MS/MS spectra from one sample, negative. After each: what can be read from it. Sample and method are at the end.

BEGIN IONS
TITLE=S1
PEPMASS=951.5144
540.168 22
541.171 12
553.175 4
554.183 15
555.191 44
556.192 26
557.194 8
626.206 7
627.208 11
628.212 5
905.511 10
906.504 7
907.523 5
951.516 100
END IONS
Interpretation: Precursor loses CO2 to 907.523, CH2O2 to 905.511. No confident formula. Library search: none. Elutes at 282 s. CE 20.

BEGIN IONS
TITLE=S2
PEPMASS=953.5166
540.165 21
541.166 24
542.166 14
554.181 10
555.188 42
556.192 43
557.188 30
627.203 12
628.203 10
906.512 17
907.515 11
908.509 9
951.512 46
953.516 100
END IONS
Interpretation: Precursor loses CH2O2 to 907.515. No confident formula. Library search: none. Elutes at 283 s. CE 20.

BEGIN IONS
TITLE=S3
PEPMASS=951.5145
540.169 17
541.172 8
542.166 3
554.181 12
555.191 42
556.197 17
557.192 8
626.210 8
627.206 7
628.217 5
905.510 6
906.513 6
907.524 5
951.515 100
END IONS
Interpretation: Precursor loses CO2 to 907.524, CH2O2 to 905.510. No confident formula. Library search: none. Elutes at 285 s. CE 20.

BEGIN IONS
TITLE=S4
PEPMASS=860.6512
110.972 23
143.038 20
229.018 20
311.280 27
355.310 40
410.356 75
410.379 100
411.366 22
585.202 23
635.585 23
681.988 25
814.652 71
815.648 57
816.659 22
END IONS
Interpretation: Best ion formula, uncertain: C47H90NO12-. Estimated probability 0.82. Elutes at 287 s. CE 20.
Annotated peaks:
  m/z 411.366 C29H47O-
  m/z 410.379 C29H48N-
  m/z 229.018 C5H9O10-

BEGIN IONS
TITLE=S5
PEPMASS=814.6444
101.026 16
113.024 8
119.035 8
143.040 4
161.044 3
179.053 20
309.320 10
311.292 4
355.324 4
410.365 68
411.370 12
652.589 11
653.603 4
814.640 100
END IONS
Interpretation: Tentatively the lipid HexCer 40:1;O4 (C46H89NO10, [M-H]-). Estimated probability 0.65. Elutes at 288 s. CE 20.
Annotated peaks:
  m/z 814.640 C46H88NO10- precursor
  m/z 652.589 C40H78NO5-
  m/z 410.365 C25H48NO3-
  m/z 119.035 C4H7O4-
  m/z 113.024 C5H5O3-
  m/z 101.026 C4H5O3-

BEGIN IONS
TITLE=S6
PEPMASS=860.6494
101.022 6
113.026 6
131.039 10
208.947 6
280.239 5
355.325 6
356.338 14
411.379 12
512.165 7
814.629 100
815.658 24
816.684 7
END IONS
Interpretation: Best ion formula, uncertain: C47H90NO12-. Some main peaks are unassigned, so the spectrum may be mixed. Elutes at 288 s. CE 20.

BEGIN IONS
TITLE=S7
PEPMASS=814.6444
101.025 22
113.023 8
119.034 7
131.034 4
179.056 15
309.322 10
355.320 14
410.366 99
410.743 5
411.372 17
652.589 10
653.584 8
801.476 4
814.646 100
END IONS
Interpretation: Tentatively the lipid HexCer 40:1;O4 (C46H89NO10, [M-H]-). Estimated probability 0.65. Elutes at 288 s. CE 20.
Annotated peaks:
  m/z 814.646 C46H88NO10- precursor
  m/z 653.584 C44H77O3-
  m/z 652.589 C40H78NO5-
  m/z 410.366 C25H48NO3-
  m/z 355.320 C22H43O3-
  m/z 179.056 C6H11O6-
  m/z 119.034 C4H7O4-
  m/z 101.025 C4H5O3-

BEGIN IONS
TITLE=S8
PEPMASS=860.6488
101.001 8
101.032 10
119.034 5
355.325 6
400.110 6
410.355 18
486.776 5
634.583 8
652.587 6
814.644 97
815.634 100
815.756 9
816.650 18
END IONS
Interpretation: The ion is C47H90NO12-. Elutes at 289 s. CE 20.

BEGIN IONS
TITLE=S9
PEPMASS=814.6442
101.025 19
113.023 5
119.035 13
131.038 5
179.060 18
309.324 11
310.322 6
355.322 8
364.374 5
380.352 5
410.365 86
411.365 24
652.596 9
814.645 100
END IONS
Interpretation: Tentatively the lipid HexCer 40:1;O4 (C46H89NO10, [M-H]-). Estimated probability 0.63. Elutes at 289 s. CE 20.
Annotated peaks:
  m/z 814.645 C46H88NO10- precursor
  m/z 411.365 C29H47O-
  m/z 410.365 C25H48NO3-
  m/z 380.352 C24H46NO2-
  m/z 355.322 C22H43O3-
  m/z 119.035 C4H7O4-
  m/z 101.025 C4H5O3-

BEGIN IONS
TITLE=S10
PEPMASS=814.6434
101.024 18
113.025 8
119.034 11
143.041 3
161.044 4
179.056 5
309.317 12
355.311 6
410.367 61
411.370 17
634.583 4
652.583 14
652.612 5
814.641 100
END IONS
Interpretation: Fragments with one fitting formula: 113.025 C5H5O3-, 101.024 C4H5O3-. No confident formula. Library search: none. Elutes at 290 s. CE 20.

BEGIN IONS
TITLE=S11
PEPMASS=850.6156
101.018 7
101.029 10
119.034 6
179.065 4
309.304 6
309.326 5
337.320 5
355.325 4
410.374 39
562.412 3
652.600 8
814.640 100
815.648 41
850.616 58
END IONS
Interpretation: Lipid HexCer 40:1;O4 (C46H89NO10, [M+Cl]-); chains and positions are not fixed. This scan alone may not settle the call. Estimated probability 0.91. Elutes at 290 s. CE 20.
Annotated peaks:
  m/z 850.616 C46H89ClNO10- precursor
  m/z 814.640 C46H88NO10-
  m/z 652.600 C44H78NO2-
  m/z 119.034 C4H7O4-

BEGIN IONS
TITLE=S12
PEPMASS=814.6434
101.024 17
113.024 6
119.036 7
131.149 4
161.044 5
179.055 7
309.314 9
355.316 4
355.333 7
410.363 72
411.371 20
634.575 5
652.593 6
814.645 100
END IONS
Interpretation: Tentatively the lipid HexCer 40:1;O4 (C46H89NO10, [M-H]-). Estimated probability 0.63. Elutes at 290 s. CE 20.
Annotated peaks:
  m/z 814.645 C46H88NO10- precursor
  m/z 652.593 C40H78NO5-
  m/z 634.575 C40H76NO4-
  m/z 410.363 C25H48NO3-
  m/z 309.314 C21H41O-
  m/z 179.055 C6H11O6-
  m/z 119.036 C4H7O4-
  m/z 113.024 C5H5O3-
  m/z 101.024 C4H5O3-

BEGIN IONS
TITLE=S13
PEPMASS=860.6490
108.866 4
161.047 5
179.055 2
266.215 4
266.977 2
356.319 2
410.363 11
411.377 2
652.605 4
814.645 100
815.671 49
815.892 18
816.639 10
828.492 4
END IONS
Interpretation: The ion is C47H90NO12-. Likely class: Sphingolipids. This scan alone may not settle the call. Estimated probability 0.98. Elutes at 291 s. CE 20.
Annotated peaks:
  m/z 814.645 C46H88NO10-
  m/z 410.363 C25H48NO3-
  m/z 161.047 C6H9O5-

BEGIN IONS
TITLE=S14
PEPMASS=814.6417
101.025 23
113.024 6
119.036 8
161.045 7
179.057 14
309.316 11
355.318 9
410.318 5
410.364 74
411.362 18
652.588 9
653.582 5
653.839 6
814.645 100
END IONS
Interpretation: Tentatively the lipid HexCer 40:1;O4 (C46H89NO10, [M-H]-). Estimated probability 0.64. Elutes at 291 s. CE 20.
Annotated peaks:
  m/z 814.645 C46H88NO10- precursor
  m/z 652.588 C40H78NO5-
  m/z 411.362 C29H47O-
  m/z 410.364 C25H48NO3-
  m/z 309.316 C21H41O-
  m/z 179.057 C6H11O6-
  m/z 161.045 C6H9O5-
  m/z 119.036 C4H7O4-
  m/z 113.024 C5H5O3-
  m/z 101.025 C4H5O3-

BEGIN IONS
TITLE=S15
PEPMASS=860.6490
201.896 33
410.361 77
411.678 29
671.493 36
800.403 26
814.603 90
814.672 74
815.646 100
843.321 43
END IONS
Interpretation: Best ion formula, uncertain: C47H90NO12-. Estimated probability 0.76. Elutes at 291 s. CE 20.
Annotated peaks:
  m/z 814.603 C45H84NO11-
  m/z 671.493 C34H71O12-
  m/z 410.361 C25H48NO3-

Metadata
Listed for the study as a whole: Oryza sativa, blank sample, Lactuca sativa var. capitata, Allium cepa
MS platform: Waters Xevo G2 Q-Tof
Sample metadata: tissue: leaf, stem; growth med: soil (promix and vermiculite); organism: Cichorium endivia
Dataset: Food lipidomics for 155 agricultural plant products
